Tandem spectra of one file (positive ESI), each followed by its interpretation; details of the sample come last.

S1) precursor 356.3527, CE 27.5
55.055  7 C4H7+,
57.071  1 C4H9+,
58.066  1 C3H8N+,
69.071  6 C5H9+,
70.066  10 C4H8N+,
71.086  1 C5H11+,
83.086  3 C6H11+,
88.076  14 C4H10NO+,
97.102  1 C7H13+,
102.092  4 C5H12NO+,
106.087  7 C4H12NO2+,
312.326  1 C20H42NO+ (loss of C2H4O),
338.303  1,
338.342  6 C22H44NO+ (loss of H2O),
356.353  100 C22H46NO2+ (precursor)
Assignment: Likely n-oleyldiethanolamine, CCCCCCCCC=CCCCCCCCCN(CCO)CCO or a close isomer (C22H45NO2, [M+H]+). Estimated probability 0.72.
Ranked candidates for C22H45NO2 [M+H]+: n-oleyldiethanolamine, CCCCCCCCC=CCCCCCCCCN(CCO)CCO: 0.72; something else: 0.28

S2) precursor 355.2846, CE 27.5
55.055  29 C4H7+,
57.034  8 C3H5O+,
57.071  15 C4H9+,
67.055  89 C5H7+,
69.071  39 C5H9+,
71.086  6 C5H11+,
79.055  25 C6H7+,
81.071  100 C6H9+,
83.086  31 C6H11+,
91.055  19 C7H7+,
93.071  33 C7H9+,
95.086  91 C7H11+,
97.066  8 C6H9O+,
97.102  19 C7H13+,
105.071  14 C8H9+,
107.086  24 C8H11+,
109.102  50 C8H13+,
111.117  6 C8H15+,
119.086  14 C9H11+,
121.102  35 C9H13+,
123.117  27 C9H15+,
133.101  22 C10H13+,
135.117  17 C10H15+,
137.133  9 C10H17+,
147.117  9 C11H15+,
149.133  15 C11H17+,
151.149  7 C11H19+,
161.133  17 C12H17+ (loss of C9H22O4),
163.149  12 C12H19+ (loss of C9H20O4),
165.163  8 C12H21+ (loss of C9H18O4),
175.148  10 C13H19+ (loss of C8H20O4),
179.180  6 C13H23+ (loss of C8H16O4),
245.227  50 C18H29+ (loss of C3H10O4),
263.237  54 C18H31O+ (loss of C3H8O3),
337.274  42 C21H37O3+ (loss of H2O),
355.286  10 C21H39O4+ (precursor)
Assignment: C21H39O4+; most likely C21H38O4 as [M+H]+. No structure assigned. Estimated probability 0.97.

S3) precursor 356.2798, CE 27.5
67.055  63 C5H7+,
74.047  66,
81.070  98 C6H9+,
92.082  66,
93.071  61 C7H9+,
105.070  100 C8H9+
Assignment: Ion formula probably C20H38NO4+. Estimated probability 0.85.

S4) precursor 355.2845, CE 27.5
55.055  34 C4H7+,
57.034  10 C3H5O+,
57.071  13 C4H9+,
67.055  80 C5H7+,
69.071  39 C5H9+,
71.086  5 C5H11+,
79.055  24 C6H7+,
81.071  100 C6H9+,
83.086  28 C6H11+,
91.055  18 C7H7+,
93.071  29 C7H9+,
95.086  83 C7H11+,
97.066  9 C6H9O+,
97.102  22 C7H13+,
105.071  14 C8H9+,
107.086  20 C8H11+,
109.102  41 C8H13+,
111.081  6 C7H11O+,
119.086  16 C9H11+,
121.101  25 C9H13+,
123.117  19 C9H15+,
133.101  18 C10H13+,
135.117  12 C10H15+,
137.132  7 C10H17+,
147.117  11 C11H15+,
149.133  10 C11H17+,
151.148  7 C11H19+,
161.133  10 C12H17+ (loss of C9H22O4),
163.148  11 C12H19+ (loss of C9H20O4),
165.164  7 C12H21+ (loss of C9H18O4),
175.148  9 C13H19+ (loss of C8H20O4),
189.164  5 C14H21+ (loss of C7H18O4),
245.227  44 C18H29+ (loss of C3H10O4),
263.237  48 C18H31O+ (loss of C3H8O3),
337.274  31 C21H37O3+ (loss of H2O),
355.284  19 C21H39O4+ (precursor)
Assignment: C21H39O4+; most likely C21H38O4 as [M+H]+. No structure assigned. Estimated probability 0.97.

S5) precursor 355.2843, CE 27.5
55.055  28 C4H7+,
57.034  7 C3H5O+,
57.071  14 C4H9+,
67.055  75 C5H7+,
69.071  39 C5H9+,
71.086  8 C5H11+,
79.055  25 C6H7+,
81.071  100 C6H9+,
83.086  28 C6H11+,
91.055  21 C7H7+,
93.070  28 C7H9+,
95.086  83 C7H11+,
97.065  9 C6H9O+,
97.102  21 C7H13+,
105.071  13 C8H9+,
107.086  22 C8H11+,
109.102  46 C8H13+,
111.117  5 C8H15+,
119.086  15 C9H11+,
121.101  27 C9H13+,
123.117  24 C9H15+,
133.101  18 C10H13+,
135.117  15 C10H15+,
137.132  10 C10H17+,
147.117  14 C11H15+,
149.132  16 C11H17+,
151.149  9 C11H19+,
161.132  14 C12H17+ (loss of C9H22O4),
163.148  15 C12H19+ (loss of C9H20O4),
165.164  10 C12H21+ (loss of C9H18O4),
175.148  14 C13H19+ (loss of C8H20O4),
189.164  6 C14H21+ (loss of C7H18O4),
245.227  51 C18H29+ (loss of C3H10O4),
263.237  59 C18H31O+ (loss of C3H8O3),
337.274  40 C21H37O3+ (loss of H2O),
355.285  29 C21H39O4+ (precursor)
Assignment: C21H39O4+; most likely C21H38O4 as [M+H]+. No structure assigned. Estimated probability 0.97.

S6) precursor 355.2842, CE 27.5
55.055  26 C4H7+,
57.071  16 C4H9+,
67.055  70 C5H7+,
69.071  32 C5H9+,
70.096  7,
71.086  8 C5H11+,
79.055  21 C6H7+,
81.071  100 C6H9+,
83.086  22 C6H11+,
91.055  15 C7H7+,
93.070  27 C7H9+,
95.086  81 C7H11+,
97.065  10 C6H9O+,
97.102  20 C7H13+,
105.070  13 C8H9+,
107.086  21 C8H11+,
109.102  44 C8H13+,
111.117  8 C8H15+,
119.086  17 C9H11+,
121.101  31 C9H13+,
123.117  32 C9H15+,
133.101  20 C10H13+,
135.117  19 C10H15+,
137.133  17 C10H17+,
147.117  12 C11H15+,
149.133  16 C11H17+,
151.148  11 C11H19+,
161.133  16 C12H17+ (loss of C9H22O4),
163.148  13 C12H19+ (loss of C9H20O4),
165.164  12 C12H21+ (loss of C9H18O4),
175.148  11 C13H19+ (loss of C8H20O4),
189.164  8 C14H21+ (loss of C7H18O4),
245.227  68 C18H29+ (loss of C3H10O4),
263.237  83 C18H31O+ (loss of C3H8O3),
337.274  50 C21H37O3+ (loss of H2O),
355.284  41 C21H39O4+ (precursor)
Assignment: C21H39O4+; most likely C21H38O4 as [M+H]+. No structure assigned. Estimated probability 0.97.

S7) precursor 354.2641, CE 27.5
67.055  48 C5H7+,
70.066  39 C4H8N+,
79.055  40 C6H7+,
81.071  81 C6H9+,
82.074  29,
88.076  62 C4H10NO+,
88.093  27,
95.086  58 C7H11+,
154.189  33,
223.136  33,
293.946  32,
336.290  100
Assignment: Ion formula C20H36NO4+; adduct and structure open. Estimated probability 0.97.

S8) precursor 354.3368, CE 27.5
55.055  7 C4H7+,
57.071  8 C4H9+,
58.066  15 C3H8N+,
60.045  1 C2H6NO+,
67.055  4 C5H7+,
69.071  11 C5H9+,
70.030  2 C3H4NO+,
70.066  4 C4H8N+,
71.086  5 C5H11+,
72.045  1 C3H6NO+,
74.061  1 C3H8NO+,
79.055  2 C6H7+,
81.071  9 C6H9+,
83.086  7 C6H11+,
84.082  4 C5H10N+,
85.102  2 C6H13+,
86.061  4 C4H8NO+,
87.068  1,
93.070  1 C7H9+,
95.086  11 C7H11+,
97.102  5 C7H13+,
103.076  1 C5H11O2+,
109.102  5 C8H13+,
111.117  2 C8H15+,
123.081  1 C8H11O+,
123.117  2 C9H15+,
125.133  1 C9H17+,
137.132  1 C10H17+,
151.147  1 C11H19+,
294.316  2 C20H40N+ (loss of C2H4O2),
306.315  2 C21H40N+ (loss of CH4O2),
307.297  2,
308.331  2 C21H42N+ (loss of CH2O2),
326.342  2 C21H44NO+ (loss of CO),
336.327  8 C22H42NO+ (loss of H2O),
354.337  100 C22H44NO2+ (precursor)
Assignment: C22H44NO2+; most likely C22H43NO2 as [M+H]+. No structure assigned. Estimated probability 0.75.

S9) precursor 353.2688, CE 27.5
55.055  12 C4H7+,
57.071  4 C4H9+,
67.055  77 C5H7+,
69.071  12 C5H9+,
79.055  38 C6H7+,
81.071  81 C6H9+,
83.086  8 C6H11+,
91.055  20 C7H7+,
93.071  50 C7H9+,
95.086  59 C7H11+,
105.070  14 C8H9+,
107.086  33 C8H11+,
109.102  34 C8H13+,
117.070  9 C9H9+,
119.086  13 C9H11+,
121.102  29 C9H13+,
123.117  18 C9H15+,
131.086  22 C10H11+,
133.101  12 C10H13+,
135.117  25 C10H15+,
137.133  6 C10H17+,
145.102  13 C11H13+,
147.117  11 C11H15+,
149.133  19 C11H17+,
151.148  4 C11H19+,
159.117  12 C12H15+ (loss of C9H22O4),
161.133  9 C12H17+ (loss of C9H20O4),
163.149  16 C12H19+ (loss of C9H18O4),
173.133  13 C13H17+ (loss of C8H20O4),
177.164  5 C13H21+ (loss of C8H16O4),
187.148  9 C14H19+ (loss of C7H18O4),
243.212  22 C18H27+ (loss of C3H10O4),
261.222  100 C18H29O+ (loss of C3H8O3),
279.233  4 C18H31O2+ (loss of C3H6O2),
335.258  8 C21H35O3+ (loss of H2O),
353.269  29 C21H37O4+ (precursor)
Assignment: A weak lead: MG 18:3, C21H36O4, [M+H]+. Estimated probability 0.57.

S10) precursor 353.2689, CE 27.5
55.055  9 C4H7+,
57.071  5 C4H9+,
67.055  76 C5H7+,
69.071  15 C5H9+,
79.055  44 C6H7+,
81.071  84 C6H9+,
83.086  5 C6H11+,
91.055  19 C7H7+,
93.071  55 C7H9+,
95.086  63 C7H11+,
105.070  16 C8H9+,
107.086  38 C8H11+,
109.102  30 C8H13+,
117.070  11 C9H9+,
119.086  16 C9H11+,
121.102  31 C9H13+,
123.117  19 C9H15+,
131.086  19 C10H11+,
133.101  13 C10H13+,
135.044  7 C8H7O2+,
135.117  26 C10H15+,
137.133  9 C10H17+,
145.101  15 C11H13+,
147.117  8 C11H15+,
149.133  22 C11H17+,
159.117  15 C12H15+ (loss of C9H22O4),
161.133  8 C12H17+ (loss of C9H20O4),
163.148  14 C12H19+ (loss of C9H18O4),
173.133  14 C13H17+ (loss of C8H20O4),
177.164  4 C13H21+ (loss of C8H16O4),
187.148  10 C14H19+ (loss of C7H18O4),
233.226  4 C17H29+ (loss of C4H8O4),
243.211  27 C18H27+ (loss of C3H10O4),
261.222  100 C18H29O+ (loss of C3H8O3),
335.259  8 C21H35O3+ (loss of H2O),
353.269  31 C21H37O4+ (precursor)
Assignment: A weak lead: MG 18:3, C21H36O4, [M+H]+. Estimated probability 0.57.

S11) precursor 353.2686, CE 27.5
55.055  14 C4H7+,
57.034  6 C3H5O+,
57.071  5 C4H9+,
67.055  90 C5H7+,
69.071  14 C5H9+,
79.055  37 C6H7+,
81.071  100 C6H9+,
83.086  9 C6H11+,
91.055  22 C7H7+,
93.071  53 C7H9+,
95.086  73 C7H11+,
97.102  4 C7H13+,
105.070  16 C8H9+,
107.086  35 C8H11+,
109.102  39 C8H13+,
117.070  8 C9H9+,
119.086  13 C9H11+,
121.102  28 C9H13+,
123.117  19 C9H15+,
131.086  19 C10H11+,
133.101  12 C10H13+,
135.117  22 C10H15+,
137.133  9 C10H17+,
145.101  14 C11H13+,
147.117  11 C11H15+,
149.133  18 C11H17+,
159.117  13 C12H15+ (loss of C9H22O4),
161.133  8 C12H17+ (loss of C9H20O4),
163.148  12 C12H19+ (loss of C9H18O4),
173.133  13 C13H17+ (loss of C8H20O4),
187.148  9 C14H19+ (loss of C7H18O4),
243.211  25 C18H27+ (loss of C3H10O4),
261.222  84 C18H29O+ (loss of C3H8O3),
279.231  5 C18H31O2+ (loss of C3H6O2),
335.258  15 C21H35O3+ (loss of H2O),
353.268  26 C21H37O4+ (precursor)
Assignment: A weak lead: MG 18:3, C21H36O4, [M+H]+. Estimated probability 0.57.

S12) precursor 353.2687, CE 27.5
55.055  12 C4H7+,
57.034  7 C3H5O+,
57.071  4 C4H9+,
67.055  97 C5H7+,
69.071  12 C5H9+,
79.055  41 C6H7+,
81.071  100 C6H9+,
83.086  6 C6H11+,
91.055  27 C7H7+,
93.071  53 C7H9+,
95.086  78 C7H11+,
105.070  16 C8H9+,
107.086  36 C8H11+,
109.102  39 C8H13+,
117.070  8 C9H9+,
119.086  15 C9H11+,
121.101  31 C9H13+,
123.117  19 C9H15+,
131.086  19 C10H11+,
133.102  12 C10H13+,
135.117  24 C10H15+,
137.133  8 C10H17+,
145.101  16 C11H13+,
147.117  13 C11H15+,
149.133  19 C11H17+,
159.117  12 C12H15+ (loss of C9H22O4),
161.133  8 C12H17+ (loss of C9H20O4),
163.148  12 C12H19+ (loss of C9H18O4),
173.133  16 C13H17+ (loss of C8H20O4),
177.164  6 C13H21+ (loss of C8H16O4),
187.148  11 C14H19+ (loss of C7H18O4),
243.211  25 C18H27+ (loss of C3H10O4),
261.222  90 C18H29O+ (loss of C3H8O3),
279.232  6 C18H31O2+ (loss of C3H6O2),
335.258  15 C21H35O3+ (loss of H2O),
353.270  30 C21H37O4+ (precursor)
Assignment: A weak lead: MG 18:3, C21H36O4, [M+H]+. Estimated probability 0.57.

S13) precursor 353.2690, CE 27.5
55.055  14 C4H7+,
57.034  7 C3H5O+,
57.071  5 C4H9+,
67.055  96 C5H7+,
69.071  12 C5H9+,
79.055  43 C6H7+,
81.071  100 C6H9+,
83.086  7 C6H11+,
91.055  23 C7H7+,
93.071  55 C7H9+,
95.086  76 C7H11+,
105.070  17 C8H9+,
107.086  38 C8H11+,
109.102  40 C8H13+,
117.070  10 C9H9+,
119.086  16 C9H11+,
121.102  31 C9H13+,
123.117  22 C9H15+,
131.086  20 C10H11+,
133.101  12 C10H13+,
135.117  26 C10H15+,
137.133  8 C10H17+,
145.101  15 C11H13+,
147.117  9 C11H15+,
149.133  21 C11H17+,
159.117  14 C12H15+ (loss of C9H22O4),
161.133  10 C12H17+ (loss of C9H20O4),
163.148  14 C12H19+ (loss of C9H18O4),
173.133  18 C13H17+ (loss of C8H20O4),
177.164  6 C13H21+ (loss of C8H16O4),
187.149  9 C14H19+ (loss of C7H18O4),
243.211  27 C18H27+ (loss of C3H10O4),
261.222  97 C18H29O+ (loss of C3H8O3),
279.232  6 C18H31O2+ (loss of C3H6O2),
335.258  17 C21H35O3+ (loss of H2O),
353.269  34 C21H37O4+ (precursor)
Assignment: A weak lead: MG 18:3, C21H36O4, [M+H]+. Estimated probability 0.57.

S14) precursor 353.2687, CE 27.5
55.055  12 C4H7+,
57.071  5 C4H9+,
67.055  83 C5H7+,
69.071  9 C5H9+,
79.055  40 C6H7+,
81.071  82 C6H9+,
83.086  7 C6H11+,
91.055  23 C7H7+,
93.071  56 C7H9+,
95.086  58 C7H11+,
97.102  4 C7H13+,
105.070  15 C8H9+,
107.086  39 C8H11+,
109.102  36 C8H13+,
117.070  7 C9H9+,
119.086  13 C9H11+,
121.102  35 C9H13+,
123.117  22 C9H15+,
131.086  20 C10H11+,
133.102  13 C10H13+,
135.117  27 C10H15+,
137.133  6 C10H17+,
145.101  17 C11H13+,
147.117  11 C11H15+,
149.133  24 C11H17+,
159.117  16 C12H15+ (loss of C9H22O4),
161.133  11 C12H17+ (loss of C9H20O4),
163.149  14 C12H19+ (loss of C9H18O4),
173.133  14 C13H17+ (loss of C8H20O4),
175.149  5 C13H19+ (loss of C8H18O4),
177.164  5 C13H21+ (loss of C8H16O4),
187.148  9 C14H19+ (loss of C7H18O4),
243.211  24 C18H27+ (loss of C3H10O4),
261.222  100 C18H29O+ (loss of C3H8O3),
335.257  9,
353.269  29 C21H37O4+ (precursor)
Assignment: A weak lead: MG 18:3, C21H36O4, [M+H]+. Estimated probability 0.57.

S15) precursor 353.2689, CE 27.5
55.055  12 C4H7+,
67.055  87 C5H7+,
69.071  13 C5H9+,
79.055  58 C6H7+,
81.071  86 C6H9+,
83.086  9 C6H11+,
91.055  32 C7H7+,
93.070  67 C7H9+,
95.086  74 C7H11+,
105.070  24 C8H9+,
107.086  50 C8H11+,
109.102  29 C8H13+,
117.070  8 C9H9+,
119.086  18 C9H11+,
121.102  30 C9H13+,
123.117  14 C9H15+,
131.086  27 C10H11+,
133.101  14 C10H13+,
135.044  17 C8H7O2+,
135.117  32 C10H15+,
137.133  9 C10H17+,
145.101  18 C11H13+,
147.117  13 C11H15+,
149.132  25 C11H17+,
151.075  7 C9H11O2+,
159.117  15 C12H15+ (loss of C9H22O4),
161.133  11 C12H17+ (loss of C9H20O4),
163.148  17 C12H19+ (loss of C9H18O4),
173.133  18 C13H17+ (loss of C8H20O4),
187.149  13 C14H19+ (loss of C7H18O4),
243.211  42 C18H27+ (loss of C3H10O4),
261.222  100 C18H29O+ (loss of C3H8O3),
282.089  7,
335.127  8,
335.257  12 C21H35O3+ (loss of H2O),
353.268  9 C21H37O4+ (precursor)
Assignment: A weak lead: MG 18:3, C21H36O4, [M+H]+. Estimated probability 0.57.

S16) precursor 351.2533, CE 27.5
55.055  28 C4H7+,
57.034  15 C3H5O+,
67.055  79 C5H7+,
69.071  26 C5H9+,
71.086  22 C5H11+,
79.055  75 C6H7+,
81.071  77 C6H9+,
91.055  62 C7H7+,
93.070  87 C7H9+,
95.086  54 C7H11+,
99.081  19 C6H11O+,
105.070  75 C8H9+,
107.086  54 C8H11+,
109.102  25 C8H13+,
117.070  17 C9H9+,
119.086  66 C9H11+,
121.101  39 C9H13+,
131.086  24 C10H11+,
133.101  48 C10H13+,
135.117  38 C10H15+,
143.085  14 C11H11+,
145.101  29 C11H13+,
147.117  46 C11H15+,
149.133  25 C11H17+,
157.101  13 C12H13+ (loss of C9H22O4),
159.117  22 C12H15+ (loss of C9H20O4),
161.133  44 C12H17+ (loss of C9H18O4),
163.112  12 C11H15O+ (loss of C10H20O3),
171.117  22 C13H15+ (loss of C8H20O4),
175.149  21 C13H19+ (loss of C8H16O4),
185.133  16 C14H17+ (loss of C7H18O4),
199.149  16,
241.195  31 C18H25+ (loss of C3H10O4),
259.206  100 C18H27O+ (loss of C3H8O3),
277.216  30 C18H29O2+ (loss of C3H6O2),
351.253  100 C21H35O4+ (precursor)
Assignment: C21H35O4+; most likely C21H34O4 as [M+H]+. No structure assigned. Estimated probability 0.92.
